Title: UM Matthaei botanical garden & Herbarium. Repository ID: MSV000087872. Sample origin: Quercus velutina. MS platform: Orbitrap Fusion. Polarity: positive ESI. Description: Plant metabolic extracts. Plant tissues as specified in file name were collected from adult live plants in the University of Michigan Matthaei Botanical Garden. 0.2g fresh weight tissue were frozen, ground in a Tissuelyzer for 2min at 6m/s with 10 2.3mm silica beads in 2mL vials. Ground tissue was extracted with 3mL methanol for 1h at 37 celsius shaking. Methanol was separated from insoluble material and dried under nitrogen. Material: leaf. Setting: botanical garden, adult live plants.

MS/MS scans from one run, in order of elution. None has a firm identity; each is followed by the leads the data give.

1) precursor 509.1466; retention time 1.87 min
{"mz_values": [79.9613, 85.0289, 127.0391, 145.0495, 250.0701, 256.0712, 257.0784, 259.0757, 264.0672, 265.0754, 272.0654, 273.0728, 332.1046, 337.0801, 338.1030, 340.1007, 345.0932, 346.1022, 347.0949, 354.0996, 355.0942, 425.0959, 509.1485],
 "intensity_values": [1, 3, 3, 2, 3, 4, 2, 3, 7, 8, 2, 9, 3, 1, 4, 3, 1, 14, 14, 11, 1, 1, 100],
 "assignment": ["", "C4H5O2+", "C6H7O3+", "C6H9O4+", "", "", "", "C18H11O2+", "", "", "", "", "", "", "", "", "", "", "C12H20NaO10+", "", "", "", "precursor"]}
-> C18H30NaO15+; most likely C18H30O15 as [M+Na]+. No structure assigned. A better scan would help confirm this.

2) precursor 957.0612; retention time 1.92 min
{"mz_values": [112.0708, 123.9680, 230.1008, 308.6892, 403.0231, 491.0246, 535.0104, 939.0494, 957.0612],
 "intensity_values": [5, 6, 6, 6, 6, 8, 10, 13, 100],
 "assignment": ["", "", "", "", "", "", "", "C41H24NaO25+ loss of H2O", "precursor"]}
-> Best ion formula, uncertain: C41H26NaO26+. Class: Tannins.
Possible structures for C41H26O26 [M+Na]+ (probability): Castalagin, O=C1OCC2OC(=O)c3cc(O)c(O)c(O)c3-c3c(O)c(O)c(O)c4c3C(=O)OC(C2OC(=O)c2cc(O)c(O)c(O)c2-c2c1cc(O)c(O)c2O)C1OC(=O)c2c-4c(O)c(O)c(O)c2C1O 11%; Alnusiin, O=C1OCC2OC(O)C3OC(=O)c4cc(O)c(O)c(O)c4-c4c(cc(O)c(O)c4O)C(=O)OC3C2OC(=O)c2cc(O)c(O)c3oc(=O)c4cc(O)c(c(O)c4c23)Oc2c1cc(O)c(O)c2O 4%; something else 85%

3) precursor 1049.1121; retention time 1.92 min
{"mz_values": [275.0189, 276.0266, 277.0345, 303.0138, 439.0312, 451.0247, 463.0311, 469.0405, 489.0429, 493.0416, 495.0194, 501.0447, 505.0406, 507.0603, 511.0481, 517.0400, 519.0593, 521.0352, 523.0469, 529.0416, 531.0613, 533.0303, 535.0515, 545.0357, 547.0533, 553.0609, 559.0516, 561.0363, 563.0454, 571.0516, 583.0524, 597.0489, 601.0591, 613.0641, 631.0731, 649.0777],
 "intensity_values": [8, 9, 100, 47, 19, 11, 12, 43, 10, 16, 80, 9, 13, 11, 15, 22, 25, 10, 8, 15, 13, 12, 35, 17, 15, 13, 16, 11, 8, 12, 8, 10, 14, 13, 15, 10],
 "assignment": ["C13H7O7+", "", "C13H9O7+", "", "C21H11O11+", "", "", "C22H13O12+", "", "C24H13O12+", "", "", "C25H13O12+", "C18H19O17+", "", "", "C26H15O12+", "", "", "", "", "", "", "", "", "", "", "", "", "", "", "", "", "C31H17O14+", "C31H19O15+", ""]}
-> Best ion formula, uncertain: C46H33O29+. Class: Tannins.

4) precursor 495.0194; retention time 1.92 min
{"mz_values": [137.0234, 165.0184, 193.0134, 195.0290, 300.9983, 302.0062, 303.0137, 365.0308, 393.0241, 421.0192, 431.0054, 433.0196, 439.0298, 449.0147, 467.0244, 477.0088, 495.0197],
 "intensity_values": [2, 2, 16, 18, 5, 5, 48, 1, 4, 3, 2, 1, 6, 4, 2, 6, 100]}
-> C23H11O13+; most likely C23H10O13 as [M+H]+. No structure assigned.

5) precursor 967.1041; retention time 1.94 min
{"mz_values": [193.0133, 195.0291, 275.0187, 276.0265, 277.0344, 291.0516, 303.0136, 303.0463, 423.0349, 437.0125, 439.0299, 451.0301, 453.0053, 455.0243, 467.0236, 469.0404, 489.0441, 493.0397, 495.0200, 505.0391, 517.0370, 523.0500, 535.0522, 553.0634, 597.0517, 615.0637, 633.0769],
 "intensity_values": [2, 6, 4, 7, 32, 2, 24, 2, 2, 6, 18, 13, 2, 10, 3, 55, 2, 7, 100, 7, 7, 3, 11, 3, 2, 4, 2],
 "assignment": ["", "C9H7O5+", "", "", "C13H9O7+", "", "", "", "", "", "C21H11O11+", "", "", "C21H11O12+", "", "C22H13O12+", "", "C24H13O12+", "", "C25H13O12+", "", "", "C26H15O13+", "", "", "", ""]}
-> Best ion formula, uncertain: C42H31O27+. Class: Tannins.

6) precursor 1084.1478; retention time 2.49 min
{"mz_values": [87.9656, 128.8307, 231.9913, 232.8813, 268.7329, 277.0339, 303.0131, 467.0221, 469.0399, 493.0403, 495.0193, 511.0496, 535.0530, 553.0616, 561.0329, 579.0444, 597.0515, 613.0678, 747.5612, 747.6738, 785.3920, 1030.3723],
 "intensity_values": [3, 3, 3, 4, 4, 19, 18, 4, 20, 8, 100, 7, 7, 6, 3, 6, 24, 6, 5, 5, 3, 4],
 "assignment": ["", "", "", "", "", "C13H9O7+", "", "", "C22H13O12+", "C24H13O12+", "", "C24H15O13+", "", "", "", "", "C27H17O16+", "C24H21O19+", "", "", "", ""]}
-> Tentatively Grandinin, O=C1OCC2OC(=O)c3cc(O)c(O)c(O)c3-c3c(O)c(O)c(O)c4c3C(=O)OC(C2OC(=O)c2cc(O)c(O)c(O)c2-c2c1cc(O)c(O)c2O)C1OC(=O)c2c-4c(O)c(O)c(O)c2C1C1(O)OC(CO)C(O)C1O or a related isomer (C46H34O30, [M+NH4]+). Class: Tannins.
Possible structures for C46H34O30 [M+NH4]+ (probability): Grandinin, O=C1OCC2OC(=O)c3cc(O)c(O)c(O)c3-c3c(O)c(O)c(O)c4c3C(=O)OC(C2OC(=O)c2cc(O)c(O)c(O)c2-c2c1cc(O)c(O)c2O)C1OC(=O)c2c-4c(O)c(O)c(O)c2C1C1(O)OC(CO)C(O)C1O 36%; O=C1OCC2OC(=O)c3cc(O)c(O)c(O)c3-c3c(O)c(O)c(O)c4c3C(=O)OC(C2OC(=O)c2cc(O)c(O)c(O)c2-c2c1cc(O)c(O)c2O)C1OC(=O)c2c-4c(O)c(O)c(O)c2C1C1(O)OCC(O)C(O)C1O 15%; O=C1OCC2OC(=O)c3cc(O)c(O)c(O)c3-c3c(O)c(O)c(O)c4c3C(=O)OC(C2OC(=O)c2cc(O)c(O)c(O)c2-c2c1cc(O)c(O)c2O)C1OC(=O)c2c-4c(O)c(O)c(O)c2C1C(=O)C(O)C(O)C(O)CO 14%; something else 35%

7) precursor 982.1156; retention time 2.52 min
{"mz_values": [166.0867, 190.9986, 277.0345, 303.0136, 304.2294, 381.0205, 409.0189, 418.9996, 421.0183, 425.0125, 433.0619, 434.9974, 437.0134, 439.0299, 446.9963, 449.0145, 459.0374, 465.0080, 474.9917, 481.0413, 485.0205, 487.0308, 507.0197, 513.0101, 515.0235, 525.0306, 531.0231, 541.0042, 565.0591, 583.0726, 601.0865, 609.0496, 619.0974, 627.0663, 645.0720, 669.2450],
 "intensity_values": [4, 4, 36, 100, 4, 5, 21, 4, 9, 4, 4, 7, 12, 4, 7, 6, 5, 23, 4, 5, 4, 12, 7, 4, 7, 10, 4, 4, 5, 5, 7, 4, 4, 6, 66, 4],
 "assignment": ["", "", "C13H9O7+", "", "", "", "", "", "", "", "", "", "", "C21H11O11+", "", "", "", "", "", "C23H13O12+", "C18H13O16+", "", "", "", "", "", "", "", "", "C27H19O15+", "", "C28H17O16+", "", "", "C28H21O18+", ""]}
-> C42H32NO27+; most likely C42H28O27 as [M+NH4]+. No structure assigned. Class: Tannins.

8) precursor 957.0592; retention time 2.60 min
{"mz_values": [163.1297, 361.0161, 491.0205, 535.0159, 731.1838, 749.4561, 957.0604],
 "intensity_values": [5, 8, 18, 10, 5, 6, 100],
 "assignment": ["", "C14H10NaO10+", "", "", "", "", "precursor"]}
-> Best ion formula, uncertain: C41H26NaO26+.
Possible structures for C41H26O26 [M+Na]+ (probability): Alnusiin, O=C1OCC2OC(O)C3OC(=O)c4cc(O)c(O)c(O)c4-c4c(cc(O)c(O)c4O)C(=O)OC3C2OC(=O)c2cc(O)c(O)c3oc(=O)c4cc(O)c(c(O)c4c23)Oc2c1cc(O)c(O)c2O 12%; Castalagin, O=C1OCC2OC(=O)c3cc(O)c(O)c(O)c3-c3c(O)c(O)c(O)c4c3C(=O)OC(C2OC(=O)c2cc(O)c(O)c(O)c2-c2c1cc(O)c(O)c2O)C1OC(=O)c2c-4c(O)c(O)c(O)c2C1O 4%; something else 84%
